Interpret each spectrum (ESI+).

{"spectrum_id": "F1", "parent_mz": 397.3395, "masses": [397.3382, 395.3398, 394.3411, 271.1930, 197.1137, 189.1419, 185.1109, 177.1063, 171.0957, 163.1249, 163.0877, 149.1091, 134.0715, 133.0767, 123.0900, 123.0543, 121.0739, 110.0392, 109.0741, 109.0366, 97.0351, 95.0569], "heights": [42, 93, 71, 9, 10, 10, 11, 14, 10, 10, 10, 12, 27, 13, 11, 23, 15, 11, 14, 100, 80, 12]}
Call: Fragments with one fitting formula: 134.0715 C7H8N3+. Formula: undetermined. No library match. tR 6.8 min.

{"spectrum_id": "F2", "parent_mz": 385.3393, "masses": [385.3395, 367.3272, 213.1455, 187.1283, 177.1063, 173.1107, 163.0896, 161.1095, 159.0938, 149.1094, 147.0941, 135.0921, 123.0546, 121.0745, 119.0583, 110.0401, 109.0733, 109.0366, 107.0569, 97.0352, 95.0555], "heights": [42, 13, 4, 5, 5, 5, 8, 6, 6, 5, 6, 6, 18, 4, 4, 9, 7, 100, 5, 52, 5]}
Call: Neutral losses: H2O to 367.3272. Fragments with one fitting formula: 135.0921 C8H11N2+. Formula: undetermined. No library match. tR 7.0 min.

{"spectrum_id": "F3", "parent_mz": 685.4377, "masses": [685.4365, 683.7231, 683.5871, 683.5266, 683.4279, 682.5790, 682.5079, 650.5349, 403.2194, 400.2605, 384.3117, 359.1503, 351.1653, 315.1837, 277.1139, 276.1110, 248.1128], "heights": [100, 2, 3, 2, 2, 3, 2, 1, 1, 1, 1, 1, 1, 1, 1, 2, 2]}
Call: Composition C42H63NaO4P+; not identified further. Another ion of the same compound would help confirm this. tR 7.9 min.

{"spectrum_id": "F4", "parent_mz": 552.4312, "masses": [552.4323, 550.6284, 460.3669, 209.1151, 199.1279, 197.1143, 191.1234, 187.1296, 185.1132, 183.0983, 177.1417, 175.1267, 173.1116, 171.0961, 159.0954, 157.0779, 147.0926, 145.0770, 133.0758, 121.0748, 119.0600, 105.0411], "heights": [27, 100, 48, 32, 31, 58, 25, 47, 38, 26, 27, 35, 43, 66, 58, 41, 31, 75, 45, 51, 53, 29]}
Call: Fragments with one fitting formula: 133.0758 C8H9N2+, 119.0600 C7H7N2+. Formula: undetermined. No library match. tR 7.6 min.

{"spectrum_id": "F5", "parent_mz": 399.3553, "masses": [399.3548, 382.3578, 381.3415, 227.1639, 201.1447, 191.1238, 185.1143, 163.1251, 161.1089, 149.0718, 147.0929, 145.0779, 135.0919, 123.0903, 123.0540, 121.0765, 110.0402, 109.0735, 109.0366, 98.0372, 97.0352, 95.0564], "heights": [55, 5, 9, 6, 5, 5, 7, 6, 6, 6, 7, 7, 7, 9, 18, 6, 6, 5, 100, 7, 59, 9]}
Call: Fragments with one fitting formula: 135.0919 C8H11N2+, 121.0765 C7H9N2+. Formula: undetermined. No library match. tR 7.3 min.

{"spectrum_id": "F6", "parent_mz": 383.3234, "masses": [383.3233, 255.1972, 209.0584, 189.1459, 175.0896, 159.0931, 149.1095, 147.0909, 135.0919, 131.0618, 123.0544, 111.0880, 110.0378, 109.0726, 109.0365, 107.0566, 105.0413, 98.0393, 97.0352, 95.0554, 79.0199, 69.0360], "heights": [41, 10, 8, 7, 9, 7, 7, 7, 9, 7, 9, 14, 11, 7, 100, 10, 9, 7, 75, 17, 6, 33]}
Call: Fragments with one fitting formula: 135.0919 C8H11N2+. Formula: undetermined. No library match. tR 6.7 min.

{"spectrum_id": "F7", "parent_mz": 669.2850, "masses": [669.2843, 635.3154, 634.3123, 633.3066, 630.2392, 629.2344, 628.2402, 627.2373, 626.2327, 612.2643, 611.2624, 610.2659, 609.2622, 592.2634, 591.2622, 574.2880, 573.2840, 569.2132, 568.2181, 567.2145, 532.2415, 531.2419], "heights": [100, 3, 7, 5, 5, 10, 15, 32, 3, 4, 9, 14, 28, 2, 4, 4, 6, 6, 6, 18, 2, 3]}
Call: Neutral losses: HCl to 633.3066, C3H6 to 627.2373, C2H4O2 to 609.2622. Formula: undetermined. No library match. tR 6.8 min.

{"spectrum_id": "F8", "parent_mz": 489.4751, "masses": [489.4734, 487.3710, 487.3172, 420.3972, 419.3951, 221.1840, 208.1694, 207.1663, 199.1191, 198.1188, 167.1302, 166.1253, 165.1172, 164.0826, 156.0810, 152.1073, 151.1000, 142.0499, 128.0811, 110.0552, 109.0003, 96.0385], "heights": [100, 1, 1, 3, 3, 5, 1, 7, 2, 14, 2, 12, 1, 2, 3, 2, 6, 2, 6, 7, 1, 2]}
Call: Fragments with one fitting formula: 156.0810 C11H10N+, 152.1073 C9H14NO+, 142.0499 C6H8NO3+. Formula: undetermined. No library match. tR 6.8 min.

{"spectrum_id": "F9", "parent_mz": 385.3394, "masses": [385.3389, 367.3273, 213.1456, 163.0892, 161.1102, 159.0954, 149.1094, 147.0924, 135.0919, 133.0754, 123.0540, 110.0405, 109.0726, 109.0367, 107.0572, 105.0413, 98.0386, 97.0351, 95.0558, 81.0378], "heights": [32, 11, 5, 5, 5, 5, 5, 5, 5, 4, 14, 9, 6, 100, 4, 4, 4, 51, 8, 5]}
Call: Neutral losses: H2O to 367.3273. Fragments with one fitting formula: 135.0919 C8H11N2+. Formula: undetermined. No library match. tR 7.0 min.

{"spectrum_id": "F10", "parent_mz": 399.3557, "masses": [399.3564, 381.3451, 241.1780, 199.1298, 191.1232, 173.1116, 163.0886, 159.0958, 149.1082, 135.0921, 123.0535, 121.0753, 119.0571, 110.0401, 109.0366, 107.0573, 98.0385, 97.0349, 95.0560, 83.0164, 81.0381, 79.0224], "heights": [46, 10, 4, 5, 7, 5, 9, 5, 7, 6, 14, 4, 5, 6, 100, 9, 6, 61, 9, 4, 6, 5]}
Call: Neutral losses: H2O to 381.3451. Fragments with one fitting formula: 135.0921 C8H11N2+. Formula: undetermined. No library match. tR 7.2 min.

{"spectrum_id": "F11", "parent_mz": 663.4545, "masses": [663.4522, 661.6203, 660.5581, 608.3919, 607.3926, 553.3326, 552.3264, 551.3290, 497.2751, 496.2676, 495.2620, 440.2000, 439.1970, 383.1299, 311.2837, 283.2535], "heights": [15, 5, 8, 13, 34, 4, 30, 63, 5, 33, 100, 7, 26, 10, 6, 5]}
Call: Composition C42H64O4P+; not identified further. A better scan would help confirm this. tR 8.0 min.

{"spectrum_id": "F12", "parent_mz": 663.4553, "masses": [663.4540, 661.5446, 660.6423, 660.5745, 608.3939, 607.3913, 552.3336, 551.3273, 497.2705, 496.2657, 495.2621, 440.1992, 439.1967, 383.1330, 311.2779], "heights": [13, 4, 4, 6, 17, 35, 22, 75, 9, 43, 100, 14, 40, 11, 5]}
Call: Composition C42H64O4P+; not identified further. A better scan would help confirm this. tR 8.0 min.

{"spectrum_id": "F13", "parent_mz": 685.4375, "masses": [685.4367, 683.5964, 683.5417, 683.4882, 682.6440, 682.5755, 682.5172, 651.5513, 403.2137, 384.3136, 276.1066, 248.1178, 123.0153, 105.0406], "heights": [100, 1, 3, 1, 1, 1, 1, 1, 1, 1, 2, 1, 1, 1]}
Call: Ion formula probably C42H63NaO4P+. Another ion of the same compound would help confirm this. tR 7.9 min.

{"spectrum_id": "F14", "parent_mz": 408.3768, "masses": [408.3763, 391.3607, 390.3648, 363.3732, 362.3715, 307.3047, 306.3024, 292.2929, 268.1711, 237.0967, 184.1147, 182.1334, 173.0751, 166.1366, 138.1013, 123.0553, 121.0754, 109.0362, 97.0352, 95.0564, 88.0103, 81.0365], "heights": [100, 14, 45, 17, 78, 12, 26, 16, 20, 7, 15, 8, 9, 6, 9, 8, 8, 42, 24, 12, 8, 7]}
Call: Neutral losses: H2O to 390.3648, CH2O2 to 362.3715. Fragments with one fitting formula: 123.0553 C6H7N2O+, 121.0754 C7H9N2+. Formula: undetermined. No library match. tR 7.0 min.

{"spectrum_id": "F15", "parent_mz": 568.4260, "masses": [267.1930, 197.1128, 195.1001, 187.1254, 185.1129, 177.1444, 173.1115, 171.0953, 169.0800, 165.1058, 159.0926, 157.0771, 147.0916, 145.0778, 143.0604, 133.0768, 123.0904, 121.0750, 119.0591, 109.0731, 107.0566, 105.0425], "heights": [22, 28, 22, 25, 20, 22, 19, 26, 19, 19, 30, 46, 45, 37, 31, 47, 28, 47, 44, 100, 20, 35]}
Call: Fragments with one fitting formula: 147.0916 C9H11N2+, 143.0604 C9H7N2+. Formula: undetermined. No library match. tR 7.1 min.

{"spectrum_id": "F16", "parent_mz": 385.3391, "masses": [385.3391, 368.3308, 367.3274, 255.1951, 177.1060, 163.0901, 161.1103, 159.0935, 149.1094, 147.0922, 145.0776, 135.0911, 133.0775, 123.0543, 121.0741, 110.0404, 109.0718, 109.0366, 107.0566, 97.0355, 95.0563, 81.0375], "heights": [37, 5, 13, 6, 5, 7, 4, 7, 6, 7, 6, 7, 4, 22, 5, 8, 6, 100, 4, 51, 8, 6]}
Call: Neutral losses: H2O to 367.3274. Fragments with one fitting formula: 147.0922 C9H11N2+, 135.0911 C8H11N2+. Formula: undetermined. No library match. tR 6.9 min.

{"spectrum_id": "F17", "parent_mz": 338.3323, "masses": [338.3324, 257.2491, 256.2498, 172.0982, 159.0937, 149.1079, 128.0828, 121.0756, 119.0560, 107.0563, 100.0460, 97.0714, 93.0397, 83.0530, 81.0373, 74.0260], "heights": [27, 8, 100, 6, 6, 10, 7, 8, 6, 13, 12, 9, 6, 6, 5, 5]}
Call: Fragments with one fitting formula: 121.0756 C7H9N2+. Formula: undetermined. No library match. tR 7.1 min.

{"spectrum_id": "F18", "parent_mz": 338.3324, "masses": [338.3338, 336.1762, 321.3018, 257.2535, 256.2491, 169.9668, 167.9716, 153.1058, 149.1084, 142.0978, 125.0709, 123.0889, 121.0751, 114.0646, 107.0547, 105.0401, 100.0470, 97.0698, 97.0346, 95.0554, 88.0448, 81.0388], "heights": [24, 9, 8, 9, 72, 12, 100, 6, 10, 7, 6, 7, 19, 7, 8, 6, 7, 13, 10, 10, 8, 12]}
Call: Fragments with one fitting formula: 125.0709 C6H9N2O+. Formula: undetermined. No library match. tR 6.5 min.

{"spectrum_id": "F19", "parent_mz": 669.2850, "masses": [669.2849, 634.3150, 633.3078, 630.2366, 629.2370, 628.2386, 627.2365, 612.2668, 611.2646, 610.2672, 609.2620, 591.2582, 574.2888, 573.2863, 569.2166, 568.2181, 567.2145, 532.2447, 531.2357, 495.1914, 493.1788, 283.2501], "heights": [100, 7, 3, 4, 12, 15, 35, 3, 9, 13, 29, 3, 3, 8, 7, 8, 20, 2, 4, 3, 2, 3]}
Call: Neutral losses: C3H6 to 627.2365, C2H4O2 to 609.2620. Formula: undetermined. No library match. tR 6.8 min.

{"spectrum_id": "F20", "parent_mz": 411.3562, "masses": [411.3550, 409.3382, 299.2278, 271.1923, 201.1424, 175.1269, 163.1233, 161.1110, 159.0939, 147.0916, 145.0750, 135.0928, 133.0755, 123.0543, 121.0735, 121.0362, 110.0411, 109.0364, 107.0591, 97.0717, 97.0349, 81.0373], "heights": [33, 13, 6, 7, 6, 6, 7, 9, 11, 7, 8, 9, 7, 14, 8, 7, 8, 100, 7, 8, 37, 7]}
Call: Fragments with one fitting formula: 163.1233 C10H15N2+, 147.0916 C9H11N2+, 133.0755 C8H9N2+. Formula: undetermined. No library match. tR 7.1 min.

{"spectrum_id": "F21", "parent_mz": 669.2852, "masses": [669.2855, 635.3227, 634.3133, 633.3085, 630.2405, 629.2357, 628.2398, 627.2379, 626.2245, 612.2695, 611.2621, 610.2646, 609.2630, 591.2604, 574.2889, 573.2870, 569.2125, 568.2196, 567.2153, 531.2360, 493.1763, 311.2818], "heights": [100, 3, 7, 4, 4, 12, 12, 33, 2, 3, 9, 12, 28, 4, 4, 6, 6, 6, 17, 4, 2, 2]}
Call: Neutral losses: HCl to 633.3085, C3H6 to 627.2379, C2H4O2 to 609.2630. Formula: undetermined. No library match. tR 6.8 min.

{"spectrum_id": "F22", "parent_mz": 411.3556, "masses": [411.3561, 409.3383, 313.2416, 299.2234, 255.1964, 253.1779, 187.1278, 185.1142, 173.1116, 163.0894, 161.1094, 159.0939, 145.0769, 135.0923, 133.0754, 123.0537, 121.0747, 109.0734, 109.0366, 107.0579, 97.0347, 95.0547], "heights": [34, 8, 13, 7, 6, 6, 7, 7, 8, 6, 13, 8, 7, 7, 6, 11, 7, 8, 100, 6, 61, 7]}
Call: Fragments with one fitting formula: 135.0923 C8H11N2+, 133.0754 C8H9N2+. Formula: undetermined. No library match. tR 7.0 min.

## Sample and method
Organism: Moorena bouillonii
MS platform: impact HD
Study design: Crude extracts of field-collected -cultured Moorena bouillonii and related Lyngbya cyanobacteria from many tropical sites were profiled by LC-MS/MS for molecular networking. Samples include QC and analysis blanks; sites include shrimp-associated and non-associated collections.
Latitude and longitude as deposited: 13.44 N, 144.64 E
Shrimp association: shrimp
Setting: Guam
Material: cyanobacterial biomass
Extract: dichloromethane-methanol (2:1)
Study: Moorena bouillonii extracts
Accession: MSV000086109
